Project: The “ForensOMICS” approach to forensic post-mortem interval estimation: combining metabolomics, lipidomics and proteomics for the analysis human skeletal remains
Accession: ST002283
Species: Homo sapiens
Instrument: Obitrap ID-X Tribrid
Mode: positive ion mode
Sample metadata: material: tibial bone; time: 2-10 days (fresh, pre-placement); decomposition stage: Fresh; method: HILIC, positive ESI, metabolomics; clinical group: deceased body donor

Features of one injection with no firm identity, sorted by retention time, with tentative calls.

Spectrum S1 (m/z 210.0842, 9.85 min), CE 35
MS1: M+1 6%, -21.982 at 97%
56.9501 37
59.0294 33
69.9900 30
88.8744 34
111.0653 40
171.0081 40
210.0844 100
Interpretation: Ion formula C7H13N3NaO3+; adduct and structure open. This ion alone may not settle the call.

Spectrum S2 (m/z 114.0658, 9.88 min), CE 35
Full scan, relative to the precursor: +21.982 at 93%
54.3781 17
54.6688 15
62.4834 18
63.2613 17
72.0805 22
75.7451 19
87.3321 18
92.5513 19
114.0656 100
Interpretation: Ion formula C4H8N3O+; adduct and structure open. This ion alone may not settle the call.

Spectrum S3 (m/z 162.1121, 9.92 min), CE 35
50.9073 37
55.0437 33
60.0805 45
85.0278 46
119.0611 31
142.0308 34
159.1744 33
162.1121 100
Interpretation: Ion formula C7H16NO3+; adduct and structure open. The spectrum may be mixed.

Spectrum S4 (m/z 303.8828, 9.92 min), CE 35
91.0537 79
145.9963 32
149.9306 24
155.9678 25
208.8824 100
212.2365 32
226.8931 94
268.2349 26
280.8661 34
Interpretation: Likely inorganic or metal-containing ion. A better scan would help confirm this. Estimated probability 0.78. The spectrum may be mixed.

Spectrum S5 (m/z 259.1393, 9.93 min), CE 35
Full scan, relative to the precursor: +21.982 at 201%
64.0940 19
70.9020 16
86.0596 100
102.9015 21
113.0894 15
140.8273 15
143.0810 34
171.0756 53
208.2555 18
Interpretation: C10H19N4O4+; most likely C10H18N4O4 as [M+H]+. No structure assigned. A better scan would help confirm this. Estimated probability 0.89.
Candidates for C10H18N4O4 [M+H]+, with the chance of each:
NC(=O)CNC(=O)C(CO)NC(=O)C1CCCN1 (in silico) 0.12
NC(=O)CNC(=O)C1CCCN1C(=O)C(N)CO (in silico) 0.03
none of these 0.85
Peak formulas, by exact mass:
171.0756: C7H11N2O3+
143.0810: C6H11N2O2+
86.0596: C4H8NO+

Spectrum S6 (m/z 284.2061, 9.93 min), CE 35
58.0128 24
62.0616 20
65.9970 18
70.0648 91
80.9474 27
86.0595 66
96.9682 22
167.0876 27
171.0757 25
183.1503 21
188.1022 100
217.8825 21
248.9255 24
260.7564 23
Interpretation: No formula scored well. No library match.

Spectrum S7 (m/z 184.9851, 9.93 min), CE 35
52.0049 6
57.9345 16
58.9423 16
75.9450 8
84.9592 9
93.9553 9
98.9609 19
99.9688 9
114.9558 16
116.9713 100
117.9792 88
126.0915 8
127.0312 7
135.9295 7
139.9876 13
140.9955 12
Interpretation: Likely inorganic or metal-containing ion. Estimated probability 0.80.

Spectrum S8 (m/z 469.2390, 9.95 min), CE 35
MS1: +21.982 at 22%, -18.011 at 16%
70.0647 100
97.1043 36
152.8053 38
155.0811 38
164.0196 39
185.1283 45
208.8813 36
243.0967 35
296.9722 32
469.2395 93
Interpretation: C20H33N6O7+; most likely C20H32N6O7 as [M+H]+. No structure assigned. Likely class: Polypeptides. A better scan would help confirm this. Estimated probability 0.76.
Peak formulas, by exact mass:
469.2395: precursor
243.0967: C10H15N2O5+
185.1283: C9H17N2O2+
155.0811: C7H11N2O2+
70.0647: C4H8N+

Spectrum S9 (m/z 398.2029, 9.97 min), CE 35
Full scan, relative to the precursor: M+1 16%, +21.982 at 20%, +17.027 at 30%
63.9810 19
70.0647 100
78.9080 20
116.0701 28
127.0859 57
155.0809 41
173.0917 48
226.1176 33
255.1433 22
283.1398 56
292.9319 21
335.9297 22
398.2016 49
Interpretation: [M+H]+ of C17H27N5O6; probably CC(NC(=O)C1CCCN1C(=O)CN)C(=O)NCC(=O)N1CCCC1C(=O)O or a near isomer. Likely class: Polypeptides. Estimated probability 0.77.
Candidates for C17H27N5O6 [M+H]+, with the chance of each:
CC(NC(=O)C1CCCN1C(=O)CN)C(=O)NCC(=O)N1CCCC1C(=O)O 0.77
none of these 0.23
Peak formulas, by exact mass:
398.2016: precursor
255.1433: C11H19N4O3+
226.1176: C10H16N3O3+
173.0917: C7H13N2O3+
155.0809: C7H11N2O2+
127.0859: C6H11N2O+
116.0701: C5H10NO2+
70.0647: C4H8N+

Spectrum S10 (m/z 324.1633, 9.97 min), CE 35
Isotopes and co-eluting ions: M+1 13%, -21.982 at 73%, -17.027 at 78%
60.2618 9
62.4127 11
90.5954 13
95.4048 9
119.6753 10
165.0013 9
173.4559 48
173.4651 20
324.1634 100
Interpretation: Best ion formula, uncertain: C12H23N5NaO4+. This ion alone may not settle the call. Some main peaks are unassigned, so the spectrum may be mixed.

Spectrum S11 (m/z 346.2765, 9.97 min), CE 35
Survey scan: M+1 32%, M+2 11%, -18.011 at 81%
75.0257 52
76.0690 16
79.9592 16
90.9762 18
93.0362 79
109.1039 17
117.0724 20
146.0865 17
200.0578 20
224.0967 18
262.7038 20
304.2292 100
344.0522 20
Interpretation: Mass differences fit C3H6 to 304.2292. Ranked ion formulas (unconfirmed): C19H40NO2S+ (45% of fragment height). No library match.

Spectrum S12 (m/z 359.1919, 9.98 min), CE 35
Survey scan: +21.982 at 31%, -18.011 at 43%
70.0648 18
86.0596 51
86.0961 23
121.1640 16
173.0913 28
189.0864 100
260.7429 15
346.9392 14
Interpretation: C15H27N4O6+; most likely C15H26N4O6 as [M+H]+. No structure assigned. Likely class: Carboxylic acids and derivatives. A better scan would help confirm this. Estimated probability 0.93.
Candidates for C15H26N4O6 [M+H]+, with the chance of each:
CC(C)CC(NC(=O)CN)C(=O)N1CC(O)CC1C(=O)NCC(=O)O (in silico) 0.09
CCC(C)C(NC(=O)CN)C(=O)N1CC(O)CC1C(=O)NCC(=O)O (in silico) 0.04
none of these 0.87
Peak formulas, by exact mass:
189.0864: C7H13N2O4+
173.0913: C7H13N2O3+
86.0961: C5H12N+
86.0596: C4H8NO+
70.0648: C4H8N+

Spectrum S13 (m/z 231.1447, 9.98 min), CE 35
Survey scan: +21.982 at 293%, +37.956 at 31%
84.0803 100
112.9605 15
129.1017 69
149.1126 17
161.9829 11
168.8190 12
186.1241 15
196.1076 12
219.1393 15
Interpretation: Best ion formula, uncertain: C9H19N4O3+. A better scan would help confirm this. Estimated probability 0.84.
Candidates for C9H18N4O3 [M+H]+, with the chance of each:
NCCCCC(NC=O)C(=O)NCC(N)=O (in silico) 0.05
2-acetamido-6-(diaminomethylideneamino)hexanoic acid, CC(=O)NC(CCCCN=C(N)N)C(=O)O 0.04
CC(=O)NNC(=O)CCCCCC(=O)NN (in silico) 0.03
none of these 0.88
Peak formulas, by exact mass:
196.1076: C9H14N3O2+
129.1017: C6H13N2O+
84.0803: C5H10N+

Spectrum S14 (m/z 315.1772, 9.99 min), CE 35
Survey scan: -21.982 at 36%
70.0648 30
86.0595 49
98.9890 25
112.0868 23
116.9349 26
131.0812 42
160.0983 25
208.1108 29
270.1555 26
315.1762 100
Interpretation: C12H23N6O4+; most likely C12H22N6O4 as [M+H]+. No structure assigned. Likely class: Carboxylic acids and derivatives. A better scan would help confirm this. Estimated probability 0.83.
Candidates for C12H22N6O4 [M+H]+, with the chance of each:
N=C(N)NCCCC(NC=O)C(=O)N1CC(O)CC1C(N)=O (in silico) 0.16
none of these 0.84
Peak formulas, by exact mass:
315.1762: precursor
270.1555: C11H20N5O3+
160.0983: C10H12N2+•
131.0812: C5H11N2O2+
112.0868: C5H10N3+
86.0595: C4H8NO+
70.0648: C4H8N+

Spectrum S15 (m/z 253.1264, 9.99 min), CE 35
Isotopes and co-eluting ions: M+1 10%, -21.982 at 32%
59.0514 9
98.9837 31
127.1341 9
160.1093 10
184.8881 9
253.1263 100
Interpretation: Best ion formula, uncertain: C9H18N4NaO3+. This ion alone may not settle the call. Estimated probability 0.75.
